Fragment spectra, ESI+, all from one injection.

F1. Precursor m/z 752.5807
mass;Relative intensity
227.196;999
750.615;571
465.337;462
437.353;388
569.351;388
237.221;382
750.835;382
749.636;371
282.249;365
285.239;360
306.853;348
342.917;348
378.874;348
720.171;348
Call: Best ion formula, uncertain: C40H83NO9P+. Much of the strong signal is not assigned to this ion. RT 9.4 min.

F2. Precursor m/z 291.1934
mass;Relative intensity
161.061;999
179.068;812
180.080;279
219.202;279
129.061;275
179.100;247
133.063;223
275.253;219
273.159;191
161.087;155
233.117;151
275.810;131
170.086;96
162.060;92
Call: Best ion formula, uncertain: C18H27O3+. Much of the strong signal is not assigned to this ion. RT 7.5 min.

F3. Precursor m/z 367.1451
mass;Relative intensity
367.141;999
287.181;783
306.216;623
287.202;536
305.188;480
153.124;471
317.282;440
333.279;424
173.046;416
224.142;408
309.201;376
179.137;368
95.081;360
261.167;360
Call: Neutral losses: HPO3 to 287.181. No formula scored well. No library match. RT 6.0 min.

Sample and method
Species: Homo sapiens
Acquired on: maXis
Time: week 9
Treatment: personal products resumed
Method: C18 positive ESI, maXis Q-TOF
Clinical group: healthy
Material: skin swab, Arm
Project: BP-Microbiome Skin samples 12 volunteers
